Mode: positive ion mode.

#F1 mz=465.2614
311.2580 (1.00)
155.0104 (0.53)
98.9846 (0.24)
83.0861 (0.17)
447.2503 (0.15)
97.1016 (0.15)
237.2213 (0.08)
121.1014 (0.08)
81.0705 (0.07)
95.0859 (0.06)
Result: Best ion formula, uncertain: C22H42O8P+. Eluted at 10.6 min.

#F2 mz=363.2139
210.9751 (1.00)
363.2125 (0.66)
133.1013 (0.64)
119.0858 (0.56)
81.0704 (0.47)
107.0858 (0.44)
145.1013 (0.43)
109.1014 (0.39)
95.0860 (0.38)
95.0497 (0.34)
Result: Ion C19H32NaO5+, likely [M+Na]+ of C19H32O5; structure open. Another ion of the same compound would help confirm this. Confidence 0.74. Eluted at 10.6 min.
Fragment ions: 81.0704 = C6H9+; 95.0497 = C6H7O+; 95.0860 = C7H11+; 107.0858 = C8H11+; 109.1014 = C8H13+; 119.0858 = C9H11+; 363.2125 = C19H32NaO5+ (precursor)

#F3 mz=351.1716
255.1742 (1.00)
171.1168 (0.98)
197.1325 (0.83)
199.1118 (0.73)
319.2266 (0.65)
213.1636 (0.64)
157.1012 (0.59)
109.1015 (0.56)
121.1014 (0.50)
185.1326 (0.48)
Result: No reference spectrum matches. No confident formula. Small ions: 121.1014 C9H13+, 109.1015 C8H13+. Eluted at 10.6 min.

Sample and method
Instrument: Q Exactive
Preparation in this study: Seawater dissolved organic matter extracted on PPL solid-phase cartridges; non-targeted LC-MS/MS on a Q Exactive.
Sample: run type: pooled QC
Study: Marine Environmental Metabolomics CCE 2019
